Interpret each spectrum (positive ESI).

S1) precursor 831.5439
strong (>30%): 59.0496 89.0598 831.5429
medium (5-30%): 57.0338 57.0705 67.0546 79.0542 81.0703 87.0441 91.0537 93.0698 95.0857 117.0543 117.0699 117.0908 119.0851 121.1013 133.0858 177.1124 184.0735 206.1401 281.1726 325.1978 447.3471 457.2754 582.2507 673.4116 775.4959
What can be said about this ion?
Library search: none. No confident formula. Fragments with one fitting formula: 121.1013 C9H13+, 119.0851 C9H11+, 117.0908 C6H13O2+, 117.0699 C9H9+, 117.0543 C5H9O3+, 95.0857 C7H11+, 93.0698 C7H9+, 91.0537 C7H7+, 89.0598 C4H9O2+, 87.0441 C4H7O2+, 81.0703 C6H9+, 79.0542 C6H7+, 67.0546 C5H7+, 59.0496 C3H7O+, 57.0705 C4H9+, 57.0338 C3H5O+. Possible markers: 89.0598 (polyethylene glycol unit). It comes off at 534 s.

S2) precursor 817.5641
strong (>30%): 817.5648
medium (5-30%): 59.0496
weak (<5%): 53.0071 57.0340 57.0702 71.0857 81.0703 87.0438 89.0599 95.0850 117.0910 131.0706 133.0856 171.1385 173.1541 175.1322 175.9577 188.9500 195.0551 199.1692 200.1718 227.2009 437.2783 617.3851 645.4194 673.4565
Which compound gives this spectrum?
[M+Na]+ of C42H82O13; a weak lead is CCCCCCCCCCCC(=O)OCCOCCOCCOCCOCCOCCOCCOCCOCCOCCOC(=O)CCCCCCCCC or something close to it. It comes off at 538 s.
Annotated peaks: 817.5648 C42H82NaO13+ (precursor); 645.4194 C32H62NaO11+ (loss of C10H20O2); 617.3851 C30H58NaO11+; 227.2009 C14H27O2+; 199.1692 C12H23O2+; 175.1322 C9H19O3+; 173.1541 C10H21O2+; 171.1385 C10H19O2+; 131.0706 C6H11O3+; 117.0910 C6H13O2+; 95.0850 C7H11+; 89.0599 C4H9O2+; 59.0496 C3H7O+; 57.0340 C3H5O+
Ranked candidates for C42H82O13 [M+Na]+: CCCCCCCCCCCC(=O)OCCOCCOCCOCCOCCOCCOCCOCCOCCOCCOC(=O)CCCCCCCCC 0.62; none of these 0.38

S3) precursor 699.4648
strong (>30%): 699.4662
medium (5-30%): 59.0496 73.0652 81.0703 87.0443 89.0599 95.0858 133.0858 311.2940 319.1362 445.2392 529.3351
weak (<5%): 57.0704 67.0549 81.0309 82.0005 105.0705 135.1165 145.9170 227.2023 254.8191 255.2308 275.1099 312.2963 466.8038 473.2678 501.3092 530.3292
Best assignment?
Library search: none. No confident formula. Fragments with one fitting formula: 135.1165 C10H15+, 105.0705 C8H9+, 95.0858 C7H11+, 89.0599 C4H9O2+, 87.0443 C4H7O2+, 81.0703 C6H9+, 73.0652 C4H9O+, 59.0496 C3H7O+, 57.0704 C4H9+. Possible markers: 89.0599 (polyethylene glycol unit). It comes off at 540 s.

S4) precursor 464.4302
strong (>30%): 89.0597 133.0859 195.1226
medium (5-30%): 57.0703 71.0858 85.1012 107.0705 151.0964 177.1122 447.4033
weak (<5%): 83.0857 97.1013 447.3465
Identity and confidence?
[M+NH4]+ of C26H54O5; a weak lead is 2-[2-[2-(2-octadecoxyethoxy)ethoxy]ethoxy]ethanol, CCCCCCCCCCCCCCCCCCOCCOCCOCCOCCO or something close to it. Likely class: Organooxygen compounds. It comes off at 543 s.
Annotated peaks: 447.4033 C26H55O5+ (loss of NH3); 195.1226 C8H19O5+; 151.0964 C6H15O4+; 107.0705 C4H11O3+; 85.1012 C6H13+; 71.0858 C5H11+; 57.0703 C4H9+
Ranked candidates for C26H54O5 [M+NH4]+: 2-[2-[2-(2-octadecoxyethoxy)ethoxy]ethoxy]ethanol, CCCCCCCCCCCCCCCCCCOCCOCCOCCOCCO 0.68; none of these 0.32

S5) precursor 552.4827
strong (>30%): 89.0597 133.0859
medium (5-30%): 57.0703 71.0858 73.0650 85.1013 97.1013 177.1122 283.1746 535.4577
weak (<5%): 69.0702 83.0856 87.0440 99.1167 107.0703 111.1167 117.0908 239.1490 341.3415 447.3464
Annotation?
[M+NH4]+ of C30H62O7; a weak lead is CCCCCCCCCCCCCCCCCCOCCOCCOCCOCCOCCOCCO or something close to it. Likely class: Organooxygen compounds. It comes off at 540 s.
Annotated peaks: 535.4577 C30H63O7+ (loss of NH3); 283.1746 C12H27O7+; 97.1013 C7H13+; 85.1013 C6H13+; 83.0856 C6H11+; 73.0650 C4H9O+; 71.0858 C5H11+; 57.0703 C4H9+
Ranked candidates for C30H62O7 [M+NH4]+: CCCCCCCCCCCCCCCCCCOCCOCCOCCOCCOCCOCCO 0.67; none of these 0.33

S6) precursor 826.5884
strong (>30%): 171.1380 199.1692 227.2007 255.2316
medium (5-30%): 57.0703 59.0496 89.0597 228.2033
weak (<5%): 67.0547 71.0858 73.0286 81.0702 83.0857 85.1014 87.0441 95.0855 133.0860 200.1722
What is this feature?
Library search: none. No confident formula. Fragments with one fitting formula: 171.1380 C10H19O2+, 89.0597 C4H9O2+, 59.0496 C3H7O+, 57.0703 C4H9+. It comes off at 533 s.

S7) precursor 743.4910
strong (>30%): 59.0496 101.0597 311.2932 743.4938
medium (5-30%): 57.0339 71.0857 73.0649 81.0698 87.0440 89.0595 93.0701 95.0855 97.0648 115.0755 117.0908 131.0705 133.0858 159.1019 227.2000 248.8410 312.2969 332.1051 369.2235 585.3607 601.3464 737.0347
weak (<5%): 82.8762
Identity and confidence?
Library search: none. Formula candidates: C38H72NaO12+, score 0.08. Fragments with one fitting formula: 159.1019 C8H15O3+, 131.0705 C6H11O3+, 117.0908 C6H13O2+, 115.0755 C6H11O2+, 101.0597 C5H9O2+, 97.0648 C6H9O+, 95.0855 C7H11+, 93.0701 C7H9+, 89.0595 C4H9O2+, 87.0440 C4H7O2+, 81.0698 C6H9+, 73.0649 C4H9O+, 71.0857 C5H11+, 59.0496 C3H7O+, 57.0339 C3H5O+. Possible markers: 89.0595 (polyethylene glycol unit). It comes off at 539 s.

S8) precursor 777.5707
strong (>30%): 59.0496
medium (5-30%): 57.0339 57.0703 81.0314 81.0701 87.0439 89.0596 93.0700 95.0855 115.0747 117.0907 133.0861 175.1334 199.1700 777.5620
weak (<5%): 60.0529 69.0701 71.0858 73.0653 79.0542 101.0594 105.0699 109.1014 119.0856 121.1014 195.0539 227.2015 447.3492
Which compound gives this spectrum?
Ion C40H82NaO12+, likely [M+Na]+ of C40H82O12; structure open. Another ion of the same compound would help confirm this. It comes off at 534 s.
Annotated peaks: 777.5620 C40H82NaO12+ (precursor); 227.2015 C14H27O2+; 199.1700 C12H23O2+; 175.1334 C9H19O3+; 121.1014 C9H13+; 119.0856 C9H11+; 117.0907 C6H13O2+; 115.0747 C6H11O2+; 101.0594 C5H9O2+; 95.0855 C7H11+; 93.0700 C7H9+; 89.0596 C4H9O2+; 87.0439 C4H7O2+; 81.0701 C6H9+; 81.0314 C3H6NaO+; 79.0542 C6H7+; 59.0496 C3H7O+; 57.0703 C4H9+; 57.0339 C3H5O+

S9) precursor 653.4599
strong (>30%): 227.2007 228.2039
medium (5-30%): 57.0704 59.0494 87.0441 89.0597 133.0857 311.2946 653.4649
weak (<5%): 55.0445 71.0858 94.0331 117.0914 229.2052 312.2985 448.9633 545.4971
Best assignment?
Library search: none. No confident formula. Fragments with one fitting formula: 89.0597 C4H9O2+, 87.0441 C4H7O2+, 59.0494 C3H7O+, 57.0704 C4H9+. It comes off at 539 s.

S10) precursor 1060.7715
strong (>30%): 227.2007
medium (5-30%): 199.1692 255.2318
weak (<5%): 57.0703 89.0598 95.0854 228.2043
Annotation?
Ion C54H110NO18+, likely [M+NH4]+ of C54H106O18; structure open. It comes off at 550 s.
Annotated peaks: 255.2318 C16H31O2+; 227.2007 C14H27O2+; 199.1692 C12H23O2+
Ranked candidates for C54H106O18 [M+NH4]+: CCCCCCCCCCCC(=O)OCCOCCOCCOCCOCCOCCOCCOCCOCCOCCOCCOCCOCCOCCOCCOC(=O)CCCCCCCCCCC (in silico) 0.12; CCCCCCCCCCCCCC(=O)OCCOCCOCCOCCOCCOCCOCCOCCOCCOCCOCCOCCOCCOCCOCCOC(=O)CCCCCCCCC (in silico) 0.05; none of these 0.83

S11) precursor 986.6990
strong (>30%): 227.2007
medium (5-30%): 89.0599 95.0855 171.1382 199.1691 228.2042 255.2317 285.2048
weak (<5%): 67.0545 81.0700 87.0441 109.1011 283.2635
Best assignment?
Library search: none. No confident formula. Fragments with one fitting formula: 171.1382 C10H19O2+, 95.0855 C7H11+, 89.0599 C4H9O2+. It comes off at 549 s.

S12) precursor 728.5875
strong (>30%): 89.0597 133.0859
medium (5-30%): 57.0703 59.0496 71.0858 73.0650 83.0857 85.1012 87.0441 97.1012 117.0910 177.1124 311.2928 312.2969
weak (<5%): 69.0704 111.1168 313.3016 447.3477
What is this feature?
[M+NH4]+ of C38H78O11; a weak lead is CCCCCCCCCCCCCCCCCCOCCOCCOCCOCCOCCOCCOCCOCCOCCOCCO or something close to it. Likely class: Organooxygen compounds. It comes off at 535 s.
Annotated peaks: 117.0910 C6H13O2+; 111.1168 C8H15+; 97.1012 C7H13+; 87.0441 C4H7O2+; 85.1012 C6H13+; 83.0857 C6H11+; 73.0650 C4H9O+; 71.0858 C5H11+; 59.0496 C3H7O+; 57.0703 C4H9+
Ranked candidates for C38H78O11 [M+NH4]+: CCCCCCCCCCCCCCCCCCOCCOCCOCCOCCOCCOCCOCCOCCOCCOCCO 0.68; none of these 0.32

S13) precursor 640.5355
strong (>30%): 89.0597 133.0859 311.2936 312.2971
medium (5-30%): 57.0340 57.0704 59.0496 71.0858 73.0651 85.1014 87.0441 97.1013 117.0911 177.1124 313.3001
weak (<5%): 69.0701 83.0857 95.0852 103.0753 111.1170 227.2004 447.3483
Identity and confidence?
[M+NH4]+ of C34H70O9; a weak lead is CCCCCCCCCCCCCCCCCCOCCOCCOCCOCCOCCOCCOCCOCCO or something close to it. Likely class: Organooxygen compounds. It comes off at 538 s.
Annotated peaks: 311.2936 C20H39O2+; 117.0911 C6H13O2+; 97.1013 C7H13+; 87.0441 C4H7O2+; 85.1014 C6H13+; 73.0651 C4H9O+; 71.0858 C5H11+; 59.0496 C3H7O+; 57.0704 C4H9+; 57.0340 C3H5O+
Ranked candidates for C34H70O9 [M+NH4]+: CCCCCCCCCCCCCCCCCCOCCOCCOCCOCCOCCOCCOCCOCCO 0.53; none of these 0.47

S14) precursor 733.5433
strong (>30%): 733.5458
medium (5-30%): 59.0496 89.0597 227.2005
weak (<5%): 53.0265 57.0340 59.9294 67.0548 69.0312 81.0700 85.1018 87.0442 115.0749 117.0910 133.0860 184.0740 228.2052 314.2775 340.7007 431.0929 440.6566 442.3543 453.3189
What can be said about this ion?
[M+Na]+ of C38H78O11; a weak lead is CCCCCCCCCCCCCCCCCCOCCOCCOCCOCCOCCOCCOCCOCCOCCOCCO or something close to it. Likely class: Organooxygen compounds. Another ion of the same compound would help confirm this. It comes off at 535 s.
Annotated peaks: 733.5458 C38H78NaO11+ (precursor); 227.2005 C14H27O2+; 117.0910 C6H13O2+; 115.0749 C6H11O2+; 87.0442 C4H7O2+; 85.1018 C6H13+; 81.0700 C6H9+; 69.0312 C2H6NaO+; 67.0548 C5H7+; 59.0496 C3H7O+; 57.0340 C3H5O+

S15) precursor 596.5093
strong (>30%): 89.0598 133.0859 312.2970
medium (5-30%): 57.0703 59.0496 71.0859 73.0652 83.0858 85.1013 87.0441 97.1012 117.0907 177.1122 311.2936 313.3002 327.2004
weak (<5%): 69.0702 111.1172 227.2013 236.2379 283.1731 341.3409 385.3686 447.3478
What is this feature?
[M+NH4]+ of C32H66O8; a weak lead is CCCCCCCCCCCCCCCCCCOCCOCCOCCOCCOCCOCCOCCO or something close to it. Likely class: Organooxygen compounds. It comes off at 540 s.
Annotated peaks: 327.2004 C14H31O8+; 311.2936 C20H39O2+; 117.0907 C6H13O2+; 97.1012 C7H13+; 87.0441 C4H7O2+; 85.1013 C6H13+; 83.0858 C6H11+; 73.0652 C4H9O+; 71.0859 C5H11+; 59.0496 C3H7O+; 57.0703 C4H9+
Ranked candidates for C32H66O8 [M+NH4]+: CCCCCCCCCCCCCCCCCCOCCOCCOCCOCCOCCOCCOCCO 0.53; none of these 0.47

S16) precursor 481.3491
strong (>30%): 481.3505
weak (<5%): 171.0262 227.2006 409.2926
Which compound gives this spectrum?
Ion C26H50NaO6+, likely [M+Na]+ of C26H50O6; structure open. Likely class: Fatty Acyls. Another ion of the same compound would help confirm this. It comes off at 534 s.
Annotated peaks: 481.3505 C26H50NaO6+ (precursor); 409.2926 C22H42NaO5+ (loss of C4H8O); 227.2006 C14H27O2+; 171.0262 C5H8NaO5+

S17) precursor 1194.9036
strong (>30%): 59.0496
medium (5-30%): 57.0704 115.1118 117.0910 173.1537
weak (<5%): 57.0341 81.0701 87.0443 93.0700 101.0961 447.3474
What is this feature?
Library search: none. No confident formula. Fragments with one fitting formula: 173.1537 C10H21O2+, 117.0910 C6H13O2+, 115.1118 C7H15O+, 59.0496 C3H7O+, 57.0704 C4H9+. It comes off at 545 s.

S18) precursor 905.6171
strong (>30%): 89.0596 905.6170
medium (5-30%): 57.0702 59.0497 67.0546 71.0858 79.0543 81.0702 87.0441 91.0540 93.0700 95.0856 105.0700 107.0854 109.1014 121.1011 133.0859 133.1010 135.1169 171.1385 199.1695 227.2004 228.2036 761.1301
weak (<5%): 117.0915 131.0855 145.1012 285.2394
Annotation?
Ion C46H90NaO15+, likely [M+Na]+ of C46H90O15; structure open. Another ion of the same compound would help confirm this. It comes off at 533 s.
Annotated peaks: 905.6170 C46H90NaO15+ (precursor); 227.2004 C14H27O2+; 199.1695 C12H23O2+; 171.1385 C10H19O2+; 145.1012 C11H13+; 135.1169 C10H15+; 131.0855 C10H11+; 121.1011 C9H13+; 117.0915 C6H13O2+; 109.1014 C8H13+; 107.0854 C8H11+; 105.0700 C8H9+; 95.0856 C7H11+; 93.0700 C7H9+; 91.0540 C7H7+; 89.0596 C4H9O2+; 87.0441 C4H7O2+; 81.0702 C6H9+; 79.0543 C6H7+; 71.0858 C5H11+; 67.0546 C5H7+; 59.0497 C3H7O+; 57.0702 C4H9+

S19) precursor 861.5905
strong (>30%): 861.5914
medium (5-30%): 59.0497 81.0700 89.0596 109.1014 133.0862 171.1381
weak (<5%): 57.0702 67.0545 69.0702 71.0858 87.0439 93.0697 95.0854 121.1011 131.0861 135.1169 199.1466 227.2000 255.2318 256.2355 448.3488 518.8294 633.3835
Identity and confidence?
Ion formula probably C44H86NaO14+. It comes off at 536 s.
Annotated peaks: 861.5914 C44H86NaO14+ (precursor); 633.3835 C30H58NaO12+; 255.2318 C16H31O2+; 227.2000 C14H27O2+; 171.1381 C10H19O2+; 135.1169 C10H15+; 131.0861 C10H11+; 121.1011 C9H13+; 109.1014 C8H13+; 95.0854 C7H11+; 93.0697 C7H9+; 89.0596 C4H9O2+; 87.0439 C4H7O2+; 81.0700 C6H9+; 71.0858 C5H11+; 69.0702 C5H9+; 67.0545 C5H7+; 59.0497 C3H7O+; 57.0702 C4H9+
Ranked candidates for C44H86O14 [M+Na]+: CCCCCCCCCCCCCC(=O)OCCOCCOCCOCCOCCOCCOCCOCCOCCOCCOCCOC(=O)CCCCCCC (in silico) 0.13; none of these 0.87

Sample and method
Organism or sample type: Homo sapiens
MS platform: Q Exactive
Study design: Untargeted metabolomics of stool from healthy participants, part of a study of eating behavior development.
Sample: extract: ethanol-water (9:1); material: stool; method: C18 RP-UHPLC, Q Exactive, positive mode; clinical group: healthy
Study: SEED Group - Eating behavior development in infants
